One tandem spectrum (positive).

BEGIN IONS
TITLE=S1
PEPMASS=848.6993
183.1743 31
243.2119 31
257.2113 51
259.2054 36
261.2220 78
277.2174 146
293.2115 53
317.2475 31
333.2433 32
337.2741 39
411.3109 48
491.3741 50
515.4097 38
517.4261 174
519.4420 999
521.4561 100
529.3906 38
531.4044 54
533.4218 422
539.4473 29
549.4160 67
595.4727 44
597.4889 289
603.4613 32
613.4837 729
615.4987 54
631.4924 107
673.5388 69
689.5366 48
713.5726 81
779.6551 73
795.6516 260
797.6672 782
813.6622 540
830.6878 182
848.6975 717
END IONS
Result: Tentative composition C51H94NO8+. Eluted at 494 s.
Peak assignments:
- m/z 848.6975 precursor
- m/z 830.6878 C51H92NO7+ loss of H2O
- m/z 813.6622 C51H89O7+ loss of H2O + NH3
- m/z 795.6516 C51H87O6+ loss of 2 H2O + NH3
- m/z 689.5366 C42H73O7+
- m/z 673.5388 C42H73O6+
- m/z 631.4924 C39H67O6+
- m/z 615.4987 C39H67O5+
- m/z 549.4160 C33H57O6+
- m/z 533.4218 C33H57O5+
- m/z 531.4044 C33H55O5+
- m/z 521.4561 C33H61O4+
- m/z 519.4420 C33H59O4+
- m/z 517.4261 C33H57O4+
- m/z 491.3741 C30H51O5+
- m/z 411.3109 C24H43O5+
- m/z 293.2115 C18H29O3+
- m/z 277.2174 C18H29O2+
- m/z 261.2220 C18H29O+
- m/z 257.2113 C15H29O3+

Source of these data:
Study organism: Homo sapiens/Rattus norvegicus
Method: QTOF positive mode
Study: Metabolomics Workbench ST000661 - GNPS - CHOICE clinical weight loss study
